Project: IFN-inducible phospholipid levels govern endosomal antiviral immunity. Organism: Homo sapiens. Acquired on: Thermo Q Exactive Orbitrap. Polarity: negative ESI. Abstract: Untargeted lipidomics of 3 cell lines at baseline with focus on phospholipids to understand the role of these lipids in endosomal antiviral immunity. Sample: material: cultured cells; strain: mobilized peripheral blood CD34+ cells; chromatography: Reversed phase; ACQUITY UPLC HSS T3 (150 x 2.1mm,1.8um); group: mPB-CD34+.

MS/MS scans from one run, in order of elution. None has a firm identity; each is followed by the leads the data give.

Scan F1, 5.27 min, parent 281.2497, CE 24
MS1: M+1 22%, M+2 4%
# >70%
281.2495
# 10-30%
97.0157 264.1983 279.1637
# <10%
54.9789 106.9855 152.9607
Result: Ion formula probably C18H33O2-. A better scan would help confirm this.

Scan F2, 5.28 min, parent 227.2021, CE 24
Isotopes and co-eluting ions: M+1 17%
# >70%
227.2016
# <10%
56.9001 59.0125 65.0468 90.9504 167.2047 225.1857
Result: Ion formula probably C14H27O2-.

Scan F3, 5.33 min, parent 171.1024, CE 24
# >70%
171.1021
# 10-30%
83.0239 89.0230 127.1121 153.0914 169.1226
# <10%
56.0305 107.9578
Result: Ion formula probably C9H15O3-. A better scan would help confirm this. The spectrum may be mixed.

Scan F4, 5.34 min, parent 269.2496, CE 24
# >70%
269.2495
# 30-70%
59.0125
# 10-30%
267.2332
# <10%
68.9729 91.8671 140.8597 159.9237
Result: Ion formula probably C17H33O2-. The spectrum may be mixed.

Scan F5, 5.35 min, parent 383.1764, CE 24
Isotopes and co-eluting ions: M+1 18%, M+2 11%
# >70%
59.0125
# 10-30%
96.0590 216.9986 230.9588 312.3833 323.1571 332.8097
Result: Losses from the precursor: C2H4O2 to 323.1571. Ranked ion formulas (unconfirmed): C25H23N2O2- (53% of fragment height). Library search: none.

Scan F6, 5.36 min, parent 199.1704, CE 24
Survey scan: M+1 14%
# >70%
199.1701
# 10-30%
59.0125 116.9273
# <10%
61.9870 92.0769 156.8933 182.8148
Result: Ion formula C12H23O2-; adduct and structure open. A better scan would help confirm this.

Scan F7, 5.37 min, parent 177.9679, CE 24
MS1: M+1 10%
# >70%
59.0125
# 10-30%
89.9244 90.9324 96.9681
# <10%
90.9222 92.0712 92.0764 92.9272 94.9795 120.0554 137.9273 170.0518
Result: Likely inorganic or metal-containing ion. (p = 0.80)

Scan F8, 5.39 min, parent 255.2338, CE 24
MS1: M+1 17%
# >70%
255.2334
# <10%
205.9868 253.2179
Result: Ion formula C16H31O2-; adduct and structure open. A better scan would help confirm this.

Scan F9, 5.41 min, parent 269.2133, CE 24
# >70%
269.2133 [C16H29O3- (precursor)]
# 30-70%
59.0125 [C2H3O2-]
# <10%
181.2128
Result: Ion formula probably C16H29O3-. A better scan would help confirm this. (p = 0.71) The spectrum may be mixed.

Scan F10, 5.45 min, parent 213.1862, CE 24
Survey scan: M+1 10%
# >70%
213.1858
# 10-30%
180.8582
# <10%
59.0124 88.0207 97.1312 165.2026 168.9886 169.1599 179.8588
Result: Ion formula probably C13H25O2-. A better scan would help confirm this.

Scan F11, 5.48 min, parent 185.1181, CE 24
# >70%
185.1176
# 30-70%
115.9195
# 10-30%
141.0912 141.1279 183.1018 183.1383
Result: Ion formula probably C10H17O3-. The spectrum may be mixed.

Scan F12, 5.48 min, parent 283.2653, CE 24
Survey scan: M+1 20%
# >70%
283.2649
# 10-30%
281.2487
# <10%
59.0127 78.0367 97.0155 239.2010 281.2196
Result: C18H35O2-; most likely C18H36O2 as [M-H]-. No structure assigned.

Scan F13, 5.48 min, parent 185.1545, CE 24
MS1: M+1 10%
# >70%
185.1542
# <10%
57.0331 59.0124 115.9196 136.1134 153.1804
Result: Ion formula probably C11H21O2-.

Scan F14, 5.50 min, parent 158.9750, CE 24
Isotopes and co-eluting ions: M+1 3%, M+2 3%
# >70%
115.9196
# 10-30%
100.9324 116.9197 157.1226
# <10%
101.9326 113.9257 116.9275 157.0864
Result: Likely inorganic or metal-containing ion. (p = 0.80)

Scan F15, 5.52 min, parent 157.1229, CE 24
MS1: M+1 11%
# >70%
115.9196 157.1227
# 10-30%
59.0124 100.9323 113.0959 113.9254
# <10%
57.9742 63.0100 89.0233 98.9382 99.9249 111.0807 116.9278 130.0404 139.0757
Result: Ion formula probably C9H17O2-.
